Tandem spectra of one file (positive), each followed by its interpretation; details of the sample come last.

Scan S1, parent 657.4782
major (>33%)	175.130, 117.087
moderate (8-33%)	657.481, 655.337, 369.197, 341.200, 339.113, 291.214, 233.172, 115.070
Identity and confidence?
Tentative composition C33H69O12+. This scan alone may not settle the call. Some main peaks are unassigned, so the spectrum may be mixed. Elutes at 247 s.

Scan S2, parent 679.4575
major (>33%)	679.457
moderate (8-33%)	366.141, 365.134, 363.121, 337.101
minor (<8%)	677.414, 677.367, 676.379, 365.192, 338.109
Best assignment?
Tentative composition C33H68NaO12+. This ion alone may not settle the call. Elutes at 248 s.

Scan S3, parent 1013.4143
major (>33%)	1013.418 [C46H70NaO23+ (precursor)]
moderate (8-33%)	953.393 [C44H66NaO21+ (loss of C2H4O2)]
minor (<8%)	955.413, 954.397, 893.371, 833.366, 391.219 [C24H32NaO3+], 390.219, 260.146, 195.119
Which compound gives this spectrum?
Tentative composition C46H70NaO23+. This scan alone may not settle the call. Elutes at 248 s.

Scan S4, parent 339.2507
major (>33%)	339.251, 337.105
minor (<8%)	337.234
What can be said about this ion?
Tentative composition C18H36NaO4+. Some main peaks are unassigned, so the spectrum may be mixed. Elutes at 255 s.

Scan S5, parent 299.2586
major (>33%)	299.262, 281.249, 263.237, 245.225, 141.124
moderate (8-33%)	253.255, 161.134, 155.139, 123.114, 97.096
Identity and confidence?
Precursor loses H2O to 281.249, 2 H2O to 263.237, 3 H2O to 245.225. Formula: undetermined. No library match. Elutes at 255 s.

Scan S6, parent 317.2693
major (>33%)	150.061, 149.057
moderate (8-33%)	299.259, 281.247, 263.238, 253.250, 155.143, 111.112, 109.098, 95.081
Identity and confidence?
Tentative composition C18H37O4+. This scan alone may not settle the call. Some main peaks are unassigned, so the spectrum may be mixed. Elutes at 256 s.

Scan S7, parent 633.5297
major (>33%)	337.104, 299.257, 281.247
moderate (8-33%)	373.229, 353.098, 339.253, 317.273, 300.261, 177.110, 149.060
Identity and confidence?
Ion formula C36H73O8+; adduct and structure open. This scan alone may not settle the call. Elutes at 256 s.

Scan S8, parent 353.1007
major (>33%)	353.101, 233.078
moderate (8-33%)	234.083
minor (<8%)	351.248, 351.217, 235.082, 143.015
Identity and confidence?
C18H18NaO6+; most likely C18H18O6 as [M+Na]+. No structure assigned. Elutes at 256 s.
Ranked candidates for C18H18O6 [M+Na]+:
  22% O=C(OCCOCCOC(=O)c1ccccc1O)c1ccccc1 (in silico)
  78% none of these

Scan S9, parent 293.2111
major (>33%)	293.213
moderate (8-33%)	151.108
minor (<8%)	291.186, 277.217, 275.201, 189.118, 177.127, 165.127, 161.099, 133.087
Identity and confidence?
Tentative composition C18H29O3+. Elutes at 256 s.

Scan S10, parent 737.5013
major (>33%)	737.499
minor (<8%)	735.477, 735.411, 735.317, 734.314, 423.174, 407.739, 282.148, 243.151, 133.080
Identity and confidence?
Tentative composition C36H74NaO13+. This ion alone may not settle the call. Elutes at 257 s.

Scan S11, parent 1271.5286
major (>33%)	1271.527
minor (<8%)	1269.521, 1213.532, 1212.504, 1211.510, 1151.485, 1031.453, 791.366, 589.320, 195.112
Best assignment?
Precursor loses C2H4O2 to 1211.510. Formula: undetermined. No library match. Elutes at 257 s.

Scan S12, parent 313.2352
major (>33%)	313.234 [C18H33O4+ (precursor)], 149.058 [C9H9O2+]
minor (<8%)	311.260, 295.232, 293.207, 279.236, 253.142, 247.204 [C17H27O+ (loss of CH6O3)], 181.155, 150.060
Which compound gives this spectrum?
C18H33O4+; most likely C18H32O4 as [M+H]+. No structure assigned. This scan alone may not settle the call. Elutes at 260 s.

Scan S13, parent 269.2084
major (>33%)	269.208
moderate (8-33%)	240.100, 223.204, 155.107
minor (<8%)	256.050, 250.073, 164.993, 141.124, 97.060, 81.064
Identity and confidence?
Tentative composition C16H29O3+. This scan alone may not settle the call. Elutes at 260 s.

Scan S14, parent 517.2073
major (>33%)	149.058 [C9H9O2+]
moderate (8-33%)	515.368, 351.146, 307.121, 193.085 [C11H13O3+], 150.060
minor (<8%)	515.287, 194.090, 151.066, 105.030
Best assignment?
Tentative composition C27H33O10+. This ion alone may not settle the call. Elutes at 263 s.

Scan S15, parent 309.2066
major (>33%)	292.200, 291.193 [C18H27O3+ (loss of H2O)], 165.092 [C10H13O2+]
moderate (8-33%)	293.222, 263.202 [C17H27O2+ (loss of CH2O2)], 251.199 [C16H27O2+ (loss of C2H2O2)], 179.113, 153.087, 149.093, 109.099
Annotation?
Tentative composition C18H29O4+. Elutes at 263 s.

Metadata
Organism or sample type: Homo sapiens
Instrument: maXis
Clinical group: healthy
Material: skin
Study: DrugMetabolism
